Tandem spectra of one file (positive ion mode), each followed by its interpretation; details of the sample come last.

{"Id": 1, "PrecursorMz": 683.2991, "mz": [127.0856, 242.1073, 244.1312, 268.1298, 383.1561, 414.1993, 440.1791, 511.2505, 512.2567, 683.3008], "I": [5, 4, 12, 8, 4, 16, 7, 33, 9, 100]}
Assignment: Unknown. It comes off at 2.3 min.

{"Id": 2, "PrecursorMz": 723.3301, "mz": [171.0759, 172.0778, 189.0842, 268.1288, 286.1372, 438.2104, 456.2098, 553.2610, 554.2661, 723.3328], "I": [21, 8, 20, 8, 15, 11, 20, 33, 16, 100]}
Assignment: Small ions: 171.0759 C7H11N2O3+. It comes off at 2.3 min.

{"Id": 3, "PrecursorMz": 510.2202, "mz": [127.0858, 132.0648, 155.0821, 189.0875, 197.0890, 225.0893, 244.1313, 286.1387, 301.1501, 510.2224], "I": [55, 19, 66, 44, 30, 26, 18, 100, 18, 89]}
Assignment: Small ions: 132.0648 C5H10NO3+. Tentative formulas, best first: C25H31F3N3O5+ 0.14. It comes off at 2.3 min.

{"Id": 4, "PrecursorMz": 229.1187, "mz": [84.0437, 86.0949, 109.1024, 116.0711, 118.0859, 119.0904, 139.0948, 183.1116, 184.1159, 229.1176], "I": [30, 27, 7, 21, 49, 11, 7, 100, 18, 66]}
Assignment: [M+H]+ of C10H16N2O4; a weak lead is Pyroglutamylvaline, CC(C)C(NC(=O)C1CCC(=O)N1)C(=O)O or something close to it. Likely class: Carboxylic acids and derivatives. A better scan would help confirm this. It comes off at 2.4 min.
Peak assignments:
- 84.0437: C4H6NO+
- 116.0711: C5H10NO2+
- 118.0859: C5H12NO2+
- 183.1116: C9H15N2O2+
- 229.1176: precursor
Possible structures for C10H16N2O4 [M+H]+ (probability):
- Pyroglutamylvaline, CC(C)C(NC(=O)C1CCC(=O)N1)C(=O)O 0.42
- none of these 0.58

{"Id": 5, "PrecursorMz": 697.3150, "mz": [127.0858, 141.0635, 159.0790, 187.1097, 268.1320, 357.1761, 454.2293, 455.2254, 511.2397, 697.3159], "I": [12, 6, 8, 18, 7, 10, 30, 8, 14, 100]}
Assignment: C29H45N8O12+; most likely C29H44N8O12 as [M+H]+. No structure assigned. A better scan would help confirm this. It comes off at 2.4 min.
Peak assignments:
- 127.0858: C6H11N2O+
- 159.0790: C9H9N3+•
- 187.1097: C11H13N3+•
- 268.1320: C17H18NO2+
- 697.3159: precursor

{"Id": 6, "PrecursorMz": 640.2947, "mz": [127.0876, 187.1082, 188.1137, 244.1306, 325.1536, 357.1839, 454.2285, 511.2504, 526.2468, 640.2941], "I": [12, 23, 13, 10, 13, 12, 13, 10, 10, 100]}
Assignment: Neutral losses: C5H7NO3 to 511.2504. It comes off at 2.4 min.

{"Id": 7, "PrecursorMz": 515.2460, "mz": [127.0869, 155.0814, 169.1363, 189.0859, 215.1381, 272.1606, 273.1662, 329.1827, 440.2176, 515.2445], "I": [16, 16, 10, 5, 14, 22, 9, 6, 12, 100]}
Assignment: Ion formula probably C21H35N6O9+. It comes off at 2.4 min.
Peak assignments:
- 127.0869: C6H11N2O+
- 155.0814: C7H11N2O2+
- 189.0859: C7H13N2O4+
- 215.1381: C10H19N2O3+
- 272.1606: C12H22N3O4+
- 515.2445: precursor

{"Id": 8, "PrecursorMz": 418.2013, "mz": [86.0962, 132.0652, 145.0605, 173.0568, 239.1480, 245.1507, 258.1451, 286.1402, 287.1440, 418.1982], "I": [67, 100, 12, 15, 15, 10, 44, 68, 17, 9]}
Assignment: Small ions: 145.0605 C5H9N2O3+, 132.0652 C5H10NO3+, 86.0962 C5H12N+. It comes off at 2.5 min.

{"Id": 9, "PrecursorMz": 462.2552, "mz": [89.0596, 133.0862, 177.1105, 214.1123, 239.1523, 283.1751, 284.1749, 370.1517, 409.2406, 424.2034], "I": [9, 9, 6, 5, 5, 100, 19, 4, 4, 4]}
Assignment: Small ions: 133.0862 C6H13O3+, 89.0596 C4H9O2+. It comes off at 2.5 min.

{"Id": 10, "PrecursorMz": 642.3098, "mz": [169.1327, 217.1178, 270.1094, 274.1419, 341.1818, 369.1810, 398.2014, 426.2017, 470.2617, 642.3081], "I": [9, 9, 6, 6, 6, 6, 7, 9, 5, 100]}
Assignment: C27H44N7O11+; most likely C27H43N7O11 as [M+H]+. No structure assigned. It comes off at 2.5 min.
Peak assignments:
- 169.1327: C9H17N2O+
- 369.1810: C21H25N2O4+
- 642.3081: precursor

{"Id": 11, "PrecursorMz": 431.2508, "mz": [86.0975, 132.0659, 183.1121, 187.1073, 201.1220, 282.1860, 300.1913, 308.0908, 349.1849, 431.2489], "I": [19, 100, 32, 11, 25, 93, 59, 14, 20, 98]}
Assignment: C19H35N4O7+; most likely C19H34N4O7 as [M+H]+. No structure assigned. It comes off at 2.5 min.
Peak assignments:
- 132.0659: C5H10NO3+
- 183.1121: C9H15N2O2+
- 187.1073: C8H15N2O3+
- 201.1220: C9H17N2O3+
- 300.1913: C14H26N3O4+
- 349.1849: C17H25N4O4+
- 431.2489: precursor

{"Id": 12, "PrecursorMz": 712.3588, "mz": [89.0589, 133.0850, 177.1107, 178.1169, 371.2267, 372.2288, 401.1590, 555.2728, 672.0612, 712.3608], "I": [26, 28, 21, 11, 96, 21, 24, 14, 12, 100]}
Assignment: Small ions: 89.0589 C4H9O2+. It comes off at 2.6 min.

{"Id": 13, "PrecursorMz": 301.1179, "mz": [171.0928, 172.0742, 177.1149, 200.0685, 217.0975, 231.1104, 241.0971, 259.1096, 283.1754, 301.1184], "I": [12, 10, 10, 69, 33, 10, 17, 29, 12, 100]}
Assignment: Ion formula probably C16H17N2O4+. It comes off at 2.7 min.

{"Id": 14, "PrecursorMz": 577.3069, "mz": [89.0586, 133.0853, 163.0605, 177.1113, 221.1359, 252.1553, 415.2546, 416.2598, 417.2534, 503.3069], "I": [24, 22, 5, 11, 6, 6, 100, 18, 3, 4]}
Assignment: C24H49O15+; most likely C24H48O15 as [M+H]+. No structure assigned. It comes off at 2.8 min.
Peak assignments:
- 89.0586: C4H9O2+
- 133.0853: C6H13O3+
- 163.0605: C6H11O5+
- 415.2546: C18H39O10+
- 503.3069: C22H47O12+
Possible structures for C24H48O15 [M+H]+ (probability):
- OCCOCCOCCOCCOCCOCCOCCOCCOCCOC1OC(CO)C(O)C(O)C1O (in silico) 0.19
- none of these 0.81

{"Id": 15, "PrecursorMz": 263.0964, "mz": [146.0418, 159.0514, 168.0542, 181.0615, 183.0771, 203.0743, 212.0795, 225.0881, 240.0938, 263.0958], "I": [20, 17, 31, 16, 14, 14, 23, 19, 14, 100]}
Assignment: Neutral losses: C2H4O2 to 203.0743. It comes off at 3.0 min.

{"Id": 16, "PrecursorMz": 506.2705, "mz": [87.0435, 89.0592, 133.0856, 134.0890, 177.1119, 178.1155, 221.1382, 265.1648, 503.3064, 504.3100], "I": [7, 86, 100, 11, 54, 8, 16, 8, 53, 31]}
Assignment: Small ions: 89.0592 C4H9O2+, 87.0435 C4H7O2+. It comes off at 3.0 min.

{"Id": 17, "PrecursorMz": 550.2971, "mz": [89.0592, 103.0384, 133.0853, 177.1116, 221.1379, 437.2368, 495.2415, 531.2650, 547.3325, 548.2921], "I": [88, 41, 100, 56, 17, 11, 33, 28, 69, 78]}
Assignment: Small ions: 103.0384 C4H7O3+, 89.0592 C4H9O2+. It comes off at 3.1 min.

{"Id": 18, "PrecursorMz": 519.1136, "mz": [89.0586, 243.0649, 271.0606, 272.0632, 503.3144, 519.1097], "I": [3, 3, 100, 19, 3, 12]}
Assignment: [M+H]+ of C24H22O13; a weak lead is O=C(O)CC(=O)OCC1OC(Oc2cc(O)c3c(=O)cc(-c4ccc(O)cc4)oc3c2)C(O)C(O)C1O or something close to it. It comes off at 3.5 min.
Peak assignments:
- 271.0606: C15H11O5+
- 519.1097: precursor
Possible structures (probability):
- O=C(O)CC(=O)OCC1OC(Oc2cc(O)c3c(=O)cc(-c4ccc(O)cc4)oc3c2)C(O)C(O)C1O as [M+H]+ 0.06
- Pelargonidin 3-O-(6-O-malonyl-glucoside), O=C(O)CC(=O)OCC1OC(Oc2cc3c(O)cc(O)cc3[o+]c2-c2ccc(O)cc2)C(O)C(O)C1O as [M]+ 0.06
- none of these 0.88

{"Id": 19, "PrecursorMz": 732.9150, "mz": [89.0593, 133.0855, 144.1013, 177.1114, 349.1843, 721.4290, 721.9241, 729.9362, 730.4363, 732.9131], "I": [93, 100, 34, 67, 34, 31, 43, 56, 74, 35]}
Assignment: Small ions: 89.0593 C4H9O2+. It comes off at 3.7 min.

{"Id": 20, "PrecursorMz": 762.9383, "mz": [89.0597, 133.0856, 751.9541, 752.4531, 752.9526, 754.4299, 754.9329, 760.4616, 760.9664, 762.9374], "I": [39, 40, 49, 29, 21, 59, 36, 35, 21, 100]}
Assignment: Small ions: 89.0597 C4H9O2+. It comes off at 3.8 min.

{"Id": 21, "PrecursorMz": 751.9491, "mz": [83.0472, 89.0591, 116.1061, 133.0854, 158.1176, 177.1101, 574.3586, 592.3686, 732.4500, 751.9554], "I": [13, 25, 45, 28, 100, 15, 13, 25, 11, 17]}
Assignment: Small ions: 158.1176 C8H16NO2+, 89.0591 C4H9O2+. It comes off at 3.8 min.

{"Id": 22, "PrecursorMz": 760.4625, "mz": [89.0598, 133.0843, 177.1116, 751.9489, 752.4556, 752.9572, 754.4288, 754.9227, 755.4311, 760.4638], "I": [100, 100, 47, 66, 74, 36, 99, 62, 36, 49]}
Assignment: Small ions: 89.0598 C4H9O2+. It comes off at 3.8 min.

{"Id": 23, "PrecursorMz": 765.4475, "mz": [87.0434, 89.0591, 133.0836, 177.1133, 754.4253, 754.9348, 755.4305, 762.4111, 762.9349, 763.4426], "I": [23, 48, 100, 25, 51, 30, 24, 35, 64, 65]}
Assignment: Small ions: 89.0591 C4H9O2+, 87.0434 C4H7O2+. It comes off at 3.8 min.

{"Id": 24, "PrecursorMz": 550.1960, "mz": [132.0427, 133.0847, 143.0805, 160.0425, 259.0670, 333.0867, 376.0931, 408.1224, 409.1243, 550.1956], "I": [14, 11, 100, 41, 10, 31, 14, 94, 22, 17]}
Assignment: Ion formula probably C24H32N5O8S+. It comes off at 4.0 min.
Peak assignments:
- 132.0427: C6H4N4+•
- 143.0805: C6H11N2O2+
- 160.0425: C6H10NO2S+
- 259.0670: C8H11N4O6+
- 333.0867: C11H17N4O6S+
- 408.1224: C18H22N3O6S+
- 550.1956: precursor
Possible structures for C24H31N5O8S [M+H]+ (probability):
- CCN1CCN(C(=O)NC(C(=O)NC(C(=O)OC)C2NC(C(=O)O)C(C)(C)S2)c2ccccc2)C(=O)C1=O 0.16
- CCN1CCN(C(=O)NC(C(=O)NC(C(=O)O)C2NC(C(=O)OC)C(C)(C)S2)c2ccccc2)C(=O)C1=O (in silico) 0.05
- none of these 0.79

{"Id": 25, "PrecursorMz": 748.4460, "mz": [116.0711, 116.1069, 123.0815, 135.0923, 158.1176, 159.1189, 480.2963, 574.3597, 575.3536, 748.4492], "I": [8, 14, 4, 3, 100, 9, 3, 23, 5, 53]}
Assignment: C37H66NO14+; most likely C37H65NO14 as [M+H]+. No structure assigned. Likely class: Organooxygen compounds. It comes off at 4.1 min.
Peak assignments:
- 116.0711: C5H10NO2+
- 116.1069: C6H14NO+
- 158.1176: C8H16NO2+
- 574.3597: C29H52NO10+
- 748.4492: precursor
Possible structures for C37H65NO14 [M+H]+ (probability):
- erythromycin E, CCC1OC(=O)C2COC3(CC(C)(OC)C(O)C(C)O3)OC2C(C)C(OC2OC(C)CC(N(C)C)C2O)C(C)(O)CC(C)C(=O)C(C)C(O)C1(C)O 0.49
- none of these 0.51

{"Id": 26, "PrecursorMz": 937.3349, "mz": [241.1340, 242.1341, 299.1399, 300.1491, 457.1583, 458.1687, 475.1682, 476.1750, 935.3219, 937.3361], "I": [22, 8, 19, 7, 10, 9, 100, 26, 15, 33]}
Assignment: C45H53N4O18+; most likely C45H52N4O18 as [M+H]+. No structure assigned. It comes off at 4.3 min.
Peak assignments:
- 241.1340: C15H17N2O+
- 242.1341: C7H20N3O6+
- 299.1399: C17H19N2O3+
- 300.1491: C20H18N3+
- 458.1687: C26H24N3O5+
- 937.3361: precursor
Possible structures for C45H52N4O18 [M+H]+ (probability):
- Bilirubin diglucuronide, C=CC1=C(C)C(=Cc2[nH]c(Cc3[nH]c(C=C4NC(=O)C(C)=C4C=C)c(C)c3CCC(=O)OC3OC(C(=O)O)C(O)C(O)C3O)c(CCC(=O)OC3OC(C(=O)O)C(O)C(O)C3O)c2C)NC1=O 0.19
- C=CC1=C(C)C(=CC2=NC(Cc3[nH]c(C=C4NC(=O)C(C)=C4C=C)c(C)c3CCC(=O)OC3OC(C(=O)O)C(O)C(O)C3O)C(CCC(=O)OC3OC(C(=O)O)C(O)C(O)C3O)=C2C)NC1=O 0.08
- none of these 0.73

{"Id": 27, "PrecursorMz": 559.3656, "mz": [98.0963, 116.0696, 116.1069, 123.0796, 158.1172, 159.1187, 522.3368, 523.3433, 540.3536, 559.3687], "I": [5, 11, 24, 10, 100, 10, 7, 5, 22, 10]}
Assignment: Small ions: 116.0696 C5H10NO2+, 98.0963 C6H12N+. It comes off at 4.4 min.

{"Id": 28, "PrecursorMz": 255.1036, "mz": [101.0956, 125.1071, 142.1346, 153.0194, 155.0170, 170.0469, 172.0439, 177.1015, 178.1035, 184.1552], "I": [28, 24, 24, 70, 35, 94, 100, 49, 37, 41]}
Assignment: Not annotated. It comes off at 4.5 min.

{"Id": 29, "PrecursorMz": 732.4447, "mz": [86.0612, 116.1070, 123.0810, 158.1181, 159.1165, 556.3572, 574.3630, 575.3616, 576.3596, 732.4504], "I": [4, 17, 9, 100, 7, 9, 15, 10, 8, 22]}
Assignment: Small ions: 159.1165 C12H15+, 158.1181 C8H16NO2+, 123.0810 C8H11O+, 116.1070 C6H14NO+. It comes off at 4.6 min.

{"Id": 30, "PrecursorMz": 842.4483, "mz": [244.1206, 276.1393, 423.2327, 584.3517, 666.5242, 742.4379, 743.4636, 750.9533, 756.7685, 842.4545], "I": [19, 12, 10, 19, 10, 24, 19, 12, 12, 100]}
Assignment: Ion formula probably C42H68NO16+. Another ion of the same compound would help confirm this. It comes off at 4.6 min.
Peak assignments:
- 276.1393: C19H18NO+
- 423.2327: C30H31O2+
- 584.3517: C31H52O10+•
- 742.4379: C38H64NO13+
- 842.4545: precursor

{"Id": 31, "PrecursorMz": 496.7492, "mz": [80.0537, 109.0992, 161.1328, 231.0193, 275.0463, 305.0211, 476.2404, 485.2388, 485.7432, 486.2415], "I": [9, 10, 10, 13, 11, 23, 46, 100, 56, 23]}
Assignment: Small ions: 161.1328 C12H17+. It comes off at 5.0 min.

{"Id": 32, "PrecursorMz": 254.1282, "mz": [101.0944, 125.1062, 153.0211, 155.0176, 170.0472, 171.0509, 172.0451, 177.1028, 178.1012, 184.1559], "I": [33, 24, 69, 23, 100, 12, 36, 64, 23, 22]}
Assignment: Tentative formulas, best first: C15H16N3O+ 0.81. The first would be C15H15N3O as [M+H]+. It comes off at 5.0 min.

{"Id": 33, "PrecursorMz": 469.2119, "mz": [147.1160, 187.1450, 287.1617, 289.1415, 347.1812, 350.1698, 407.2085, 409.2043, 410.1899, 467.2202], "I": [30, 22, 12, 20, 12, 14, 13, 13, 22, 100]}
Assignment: Small ions: 147.1160 C11H15+. It comes off at 5.0 min.

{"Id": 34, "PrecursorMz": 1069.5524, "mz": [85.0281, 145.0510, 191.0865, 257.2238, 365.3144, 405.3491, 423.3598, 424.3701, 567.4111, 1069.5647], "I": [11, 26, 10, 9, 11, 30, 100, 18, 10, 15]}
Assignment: [M+H]+ of C54H84O21; probably Soyasaponin bg, CC1=C(O)C(=O)CC(OC2CC(C)(C)CC3C4=CCC5C6(C)CCC(OC7OC(C(=O)O)C(O)C(O)C7OC7OC(CO)C(O)C(O)C7OC7OC(C)C(O)C(O)C7O)C(C)(CO)C6CCC5(C)C4(C)CCC23C)O1 or a near isomer. It comes off at 5.1 min.
Peak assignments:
- 85.0281: C4H5O2+
- 405.3491: C30H45+
- 423.3598: C30H47O+
- 424.3701: C30H48O+•
- 1069.5647: precursor
Possible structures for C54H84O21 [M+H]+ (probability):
- Soyasaponin bg, CC1=C(O)C(=O)CC(OC2CC(C)(C)CC3C4=CCC5C6(C)CCC(OC7OC(C(=O)O)C(O)C(O)C7OC7OC(CO)C(O)C(O)C7OC7OC(C)C(O)C(O)C7O)C(C)(CO)C6CCC5(C)C4(C)CCC23C)O1 0.83
- none of these 0.17

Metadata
Species: Homo sapiens
Mass spectrometer: maXis impact HD
Extract: 90% ethanol-water
Method: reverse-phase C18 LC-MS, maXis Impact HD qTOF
Material: stool (fecal swab)
Study: American Gut Phase 1 - Metabolomics
